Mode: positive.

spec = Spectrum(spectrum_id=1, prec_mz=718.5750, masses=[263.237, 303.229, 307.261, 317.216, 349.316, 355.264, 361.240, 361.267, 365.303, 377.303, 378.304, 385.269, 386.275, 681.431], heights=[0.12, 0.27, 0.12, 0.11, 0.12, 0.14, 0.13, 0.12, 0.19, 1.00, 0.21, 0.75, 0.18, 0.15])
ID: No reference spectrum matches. Formula: undetermined. Elutes at 297 s.

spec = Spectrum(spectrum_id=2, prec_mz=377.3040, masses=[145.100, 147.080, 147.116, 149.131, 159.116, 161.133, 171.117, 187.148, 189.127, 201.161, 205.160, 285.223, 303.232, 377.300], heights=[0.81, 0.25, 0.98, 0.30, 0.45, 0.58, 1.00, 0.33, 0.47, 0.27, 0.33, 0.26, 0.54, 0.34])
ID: Tentative composition C22H42NaO3+. Another ion of the same compound would help confirm this. Elutes at 299 s.

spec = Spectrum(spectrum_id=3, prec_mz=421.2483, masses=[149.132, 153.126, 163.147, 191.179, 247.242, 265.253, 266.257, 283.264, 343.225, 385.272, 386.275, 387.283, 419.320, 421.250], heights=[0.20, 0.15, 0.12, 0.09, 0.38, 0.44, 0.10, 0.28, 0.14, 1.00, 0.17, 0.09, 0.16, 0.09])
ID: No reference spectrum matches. Formula: undetermined. Elutes at 301 s.

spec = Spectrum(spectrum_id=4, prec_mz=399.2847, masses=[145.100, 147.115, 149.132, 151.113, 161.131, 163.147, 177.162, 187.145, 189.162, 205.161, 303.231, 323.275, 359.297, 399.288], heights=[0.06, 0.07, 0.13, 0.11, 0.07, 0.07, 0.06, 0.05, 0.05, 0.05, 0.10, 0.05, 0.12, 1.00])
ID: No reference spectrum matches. Formula: undetermined. Elutes at 307 s.

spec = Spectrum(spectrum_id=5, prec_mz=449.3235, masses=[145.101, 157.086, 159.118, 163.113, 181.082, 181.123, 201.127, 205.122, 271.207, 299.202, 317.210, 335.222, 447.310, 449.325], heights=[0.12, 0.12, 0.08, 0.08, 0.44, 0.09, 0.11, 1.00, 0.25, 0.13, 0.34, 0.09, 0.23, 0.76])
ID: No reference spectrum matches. Formula: undetermined. By mass alone: 157.086 C8H13O3+. Elutes at 308 s.

spec = Spectrum(spectrum_id=6, prec_mz=515.3700, masses=[145.101, 147.114, 151.112, 167.106, 181.083, 181.120, 197.079, 261.145, 263.202, 303.230, 343.225, 344.231, 513.353, 515.372], heights=[0.04, 0.03, 0.09, 0.04, 0.10, 0.05, 0.03, 0.04, 0.04, 0.05, 0.16, 0.04, 0.11, 1.00], label=["", "", "", "C10H15O2+", "C8H14NaO3+", "C9H18NaO2+", "C8H14NaO4+", "C14H22NaO3+", "", "C18H32NaO2+", "C20H32NaO3+", "", "", "C30H52NaO5+ (precursor)"])
ID: Tentative composition C30H52NaO5+. Confidence 0.50. Elutes at 315 s.

spec = Spectrum(spectrum_id=7, prec_mz=475.3399, masses=[149.094, 161.133, 175.150, 185.133, 201.127, 203.143, 221.116, 221.151, 261.150, 301.212, 303.228, 431.274, 473.326, 475.340], heights=[0.05, 0.05, 0.05, 0.05, 0.06, 0.08, 0.92, 0.06, 0.05, 0.05, 0.06, 0.05, 0.56, 1.00], label=["C8H14NaO+", "", "", "C14H17+", "C14H17O+", "C14H19O+", "C13H17O3+", "C12H22NaO2+", "", "", "C18H32NaO2+", "C24H40NaO5+ (C3H8 lost)", "", "C27H48NaO5+ (precursor)"])
ID: Tentative composition C27H48NaO5+. Another ion of the same compound would help confirm this. Confidence 0.84. Elutes at 317 s.

spec = Spectrum(spectrum_id=8, prec_mz=453.3579, masses=[145.100, 149.131, 153.127, 157.121, 163.111, 181.122, 182.126, 199.130, 205.121, 219.138, 219.210, 237.222, 317.210, 451.340], heights=[0.34, 0.11, 0.20, 0.08, 0.65, 1.00, 0.19, 0.08, 0.21, 0.08, 0.16, 0.46, 0.11, 0.36], label=["", "", "C10H17O+", "", "C11H15O+", "C11H17O2+", "", "", "C13H17O2+", "C14H19O2+", "C16H27+", "", "", ""])
ID: Tentative composition C27H49O5+. Confidence 0.86. Elutes at 319 s.

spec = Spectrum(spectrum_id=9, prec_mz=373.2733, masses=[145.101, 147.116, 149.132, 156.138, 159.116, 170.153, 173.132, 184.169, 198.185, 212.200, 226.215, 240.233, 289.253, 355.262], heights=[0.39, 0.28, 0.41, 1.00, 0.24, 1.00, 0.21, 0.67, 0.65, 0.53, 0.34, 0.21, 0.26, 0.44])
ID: Tentative composition C24H37O3+. Much of the strong signal is not assigned to this ion. Elutes at 323 s.

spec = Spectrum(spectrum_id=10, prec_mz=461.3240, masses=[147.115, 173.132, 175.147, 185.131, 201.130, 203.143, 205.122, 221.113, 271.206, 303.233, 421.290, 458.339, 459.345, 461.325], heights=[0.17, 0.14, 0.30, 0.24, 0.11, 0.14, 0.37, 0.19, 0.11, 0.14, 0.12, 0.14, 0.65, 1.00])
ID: Tentative composition C26H46NaO5+. Another ion of the same compound would help confirm this. Elutes at 326 s.

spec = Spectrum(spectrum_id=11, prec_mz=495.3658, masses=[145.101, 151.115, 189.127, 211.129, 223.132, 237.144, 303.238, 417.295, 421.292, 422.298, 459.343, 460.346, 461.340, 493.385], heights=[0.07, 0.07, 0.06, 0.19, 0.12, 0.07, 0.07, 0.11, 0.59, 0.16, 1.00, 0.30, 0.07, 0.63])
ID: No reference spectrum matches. Formula: undetermined. Precursor loses 2 H2O to 459.343. Elutes at 326 s.

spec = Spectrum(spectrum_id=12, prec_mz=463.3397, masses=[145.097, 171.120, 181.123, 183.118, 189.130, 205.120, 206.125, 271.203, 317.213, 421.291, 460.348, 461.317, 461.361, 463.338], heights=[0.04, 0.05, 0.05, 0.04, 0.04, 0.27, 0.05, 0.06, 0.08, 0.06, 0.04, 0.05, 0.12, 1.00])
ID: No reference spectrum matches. Formula: undetermined. Precursor loses C3H6 to 421.291. Elutes at 328 s.

spec = Spectrum(spectrum_id=13, prec_mz=415.3571, masses=[145.099, 147.115, 149.131, 151.111, 159.117, 161.131, 163.148, 175.148, 177.126, 189.161, 323.273, 341.282, 413.324, 415.358], heights=[0.22, 0.20, 1.00, 0.23, 0.24, 0.34, 0.35, 0.28, 0.21, 0.32, 0.25, 0.18, 0.22, 0.35], label=["", "", "", "", "C12H15+", "", "", "C13H19+", "", "", "", "C24H37O+ (C4H10O lost)", "", "C28H47O2+ (precursor)"])
ID: Tentative composition C28H47O2+. Likely class: Steroids and steroid derivatives. Confidence 0.78. Elutes at 333 s.
Chance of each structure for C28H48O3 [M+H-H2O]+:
  CCCCOC(=O)CCC(C)C1CCC2C3CCC4CC(O)CCC4(C)C3CCC12C 7%
  CC(C)COC(=O)CCC(C)C1CCC2C3CCC4CC(O)CCC4(C)C3CCC12C 4%
  none of these 89%

spec = Spectrum(spectrum_id=14, prec_mz=489.3543, masses=[145.101, 157.097, 173.131, 191.143, 213.105, 219.139, 221.115, 222.116, 235.133, 239.125, 261.147, 271.108, 487.344, 489.354], heights=[0.09, 0.07, 0.15, 0.07, 0.12, 0.14, 0.74, 0.07, 0.07, 0.30, 0.11, 0.18, 0.77, 1.00], label=["", "", "C13H17+", "C13H19O+", "", "", "C11H18NaO3+", "", "C14H19O3+", "C11H20NaO4+", "C16H21O3+", "", "", "C28H50NaO5+ (precursor)"])
ID: Tentative composition C28H50NaO5+. Another ion of the same compound would help confirm this. Confidence 0.77. Elutes at 333 s.

spec = Spectrum(spectrum_id=15, prec_mz=467.3728, masses=[145.101, 153.128, 157.086, 163.110, 175.096, 181.122, 182.127, 201.128, 219.136, 233.224, 251.236, 399.289, 423.306, 465.356], heights=[0.32, 0.14, 0.27, 0.24, 0.13, 0.63, 0.15, 0.07, 0.07, 0.14, 0.17, 0.08, 0.11, 1.00], label=["", "C10H17O+", "C8H13O3+", "", "C8H15O4+", "C11H17O2+", "", "C14H17O+", "", "", "C17H31O+", "", "", ""])
ID: Tentative composition C28H51O5+. Confidence 0.78. Elutes at 334 s.

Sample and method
MS platform: maXis
Material: synthetic acyl ester mixture with fatty acid C20:3
Method: LC-MS/MS, maXis Q-ToF, positive mode
Run type: standard
Project: Synthetic mixtures of acyl esters
